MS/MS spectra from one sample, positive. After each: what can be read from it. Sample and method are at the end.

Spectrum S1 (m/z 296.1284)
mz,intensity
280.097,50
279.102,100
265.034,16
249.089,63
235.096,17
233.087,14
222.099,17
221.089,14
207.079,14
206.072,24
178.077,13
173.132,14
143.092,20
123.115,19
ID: Best ion formula, uncertain: C18H18NO3+. It comes off at 224 s.
Fragment ions: m/z 280.097 C17H14NO3+; m/z 279.102 C18H15O3+; m/z 249.089 C17H13O2+; m/z 207.079 C15H11O+

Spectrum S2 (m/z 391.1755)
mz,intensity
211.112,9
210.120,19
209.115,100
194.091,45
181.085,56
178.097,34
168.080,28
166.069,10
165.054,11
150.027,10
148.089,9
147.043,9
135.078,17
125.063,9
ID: Ion formula C21H27O7+; adduct and structure open. A better scan would help confirm this. Some main peaks are unassigned, so the spectrum may be mixed. It comes off at 317 s.

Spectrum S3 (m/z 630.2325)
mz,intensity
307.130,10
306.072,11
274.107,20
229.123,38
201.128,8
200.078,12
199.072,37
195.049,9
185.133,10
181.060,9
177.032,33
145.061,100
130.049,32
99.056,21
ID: Fragments with one fitting formula: 99.056 C4H7N2O+. It comes off at 202 s.

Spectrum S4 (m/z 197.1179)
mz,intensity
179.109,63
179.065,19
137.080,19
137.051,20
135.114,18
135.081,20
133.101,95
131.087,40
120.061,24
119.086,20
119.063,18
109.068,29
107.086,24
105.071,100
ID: C11H17O3+; most likely C11H16O3 as [M+H]+. No structure assigned. Some main peaks are unassigned, so the spectrum may be mixed. It comes off at 188 s.

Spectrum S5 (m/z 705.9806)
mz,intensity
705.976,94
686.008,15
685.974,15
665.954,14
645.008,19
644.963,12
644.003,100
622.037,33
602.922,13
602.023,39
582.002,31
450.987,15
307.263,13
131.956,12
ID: Precursor loses HF to 685.974. It comes off at 96 s.

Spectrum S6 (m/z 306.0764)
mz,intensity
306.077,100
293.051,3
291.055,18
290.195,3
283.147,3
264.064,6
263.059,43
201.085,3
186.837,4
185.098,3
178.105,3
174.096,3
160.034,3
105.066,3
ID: C18H12NO4+; most likely C18H11NO4 as [M+H]+. No structure assigned. A better scan would help confirm this. It comes off at 239 s.

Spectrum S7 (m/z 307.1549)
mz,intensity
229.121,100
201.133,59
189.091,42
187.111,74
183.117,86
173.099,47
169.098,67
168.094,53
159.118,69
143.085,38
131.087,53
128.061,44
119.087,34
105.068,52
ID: C17H23O5+; most likely C17H22O5 as [M+H]+. No structure assigned. It comes off at 275 s.
Fragment ions: m/z 229.121 C15H17O2+; m/z 189.091 C12H13O2+; m/z 187.111 C13H15O+; m/z 183.117 C14H15+; m/z 159.118 C12H15+; m/z 143.085 C11H11+; m/z 131.087 C10H11+; m/z 119.087 C9H11+

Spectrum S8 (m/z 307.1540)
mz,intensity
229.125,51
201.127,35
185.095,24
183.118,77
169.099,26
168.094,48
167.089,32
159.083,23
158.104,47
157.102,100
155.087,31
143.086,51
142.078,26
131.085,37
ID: Ion formula C17H23O5+; adduct and structure open. It comes off at 250 s.

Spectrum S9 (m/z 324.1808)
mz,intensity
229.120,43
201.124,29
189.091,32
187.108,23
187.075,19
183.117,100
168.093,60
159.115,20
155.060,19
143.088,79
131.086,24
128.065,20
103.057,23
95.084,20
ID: C17H26NO5+; most likely C17H22O5 as [M+NH4]+. No structure assigned. Some main peaks are unassigned, so the spectrum may be mixed. It comes off at 274 s.

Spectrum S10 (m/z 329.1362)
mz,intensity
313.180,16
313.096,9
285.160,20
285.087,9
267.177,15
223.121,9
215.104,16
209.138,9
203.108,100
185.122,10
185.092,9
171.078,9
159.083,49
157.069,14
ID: Ion formula C17H22NaO5+; adduct and structure open. This ion alone may not settle the call. Some main peaks are unassigned, so the spectrum may be mixed. It comes off at 275 s.

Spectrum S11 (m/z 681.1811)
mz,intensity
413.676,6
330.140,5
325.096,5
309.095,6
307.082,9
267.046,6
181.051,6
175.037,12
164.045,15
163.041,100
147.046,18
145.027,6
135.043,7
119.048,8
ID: Best ion formula, uncertain: C34H33O15+. Some main peaks are unassigned, so the spectrum may be mixed. It comes off at 219 s.

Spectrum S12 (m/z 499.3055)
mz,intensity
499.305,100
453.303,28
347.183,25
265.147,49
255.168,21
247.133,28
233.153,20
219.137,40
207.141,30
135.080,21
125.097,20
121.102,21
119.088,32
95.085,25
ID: Best ion formula, uncertain: C30H43O6+. Some main peaks are unassigned, so the spectrum may be mixed. It comes off at 293 s.

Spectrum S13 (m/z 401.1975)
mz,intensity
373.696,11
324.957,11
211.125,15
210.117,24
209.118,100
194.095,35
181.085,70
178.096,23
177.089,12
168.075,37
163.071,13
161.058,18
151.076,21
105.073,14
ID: C23H29O6+; most likely C23H28O6 as [M+H]+. No structure assigned. It comes off at 298 s.
Fragment ions: m/z 209.118 C12H17O3+; m/z 181.085 C10H13O3+; m/z 151.076 C9H11O2+

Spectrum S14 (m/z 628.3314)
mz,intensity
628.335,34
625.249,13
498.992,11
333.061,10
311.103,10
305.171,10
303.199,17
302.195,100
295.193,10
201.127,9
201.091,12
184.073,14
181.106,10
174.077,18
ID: Ranked ion formulas (unconfirmed): C29H51NNaO12+ (78% of fragment height). It comes off at 264 s.

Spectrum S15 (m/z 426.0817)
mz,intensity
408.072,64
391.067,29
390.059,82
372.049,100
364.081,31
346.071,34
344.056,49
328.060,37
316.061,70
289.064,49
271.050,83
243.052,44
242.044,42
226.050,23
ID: Precursor loses H2O to 408.072, 2 H2O to 390.059, 3 H2O to 372.049. It comes off at 174 s.

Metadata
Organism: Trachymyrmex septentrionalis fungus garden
MS platform: maXis
Material: fungus garden
Method: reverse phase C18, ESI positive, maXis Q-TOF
Latitude and longitude as deposited: 35.88 N, 78.76 W
Extract: dichloromethane-methanol 2:1
Study: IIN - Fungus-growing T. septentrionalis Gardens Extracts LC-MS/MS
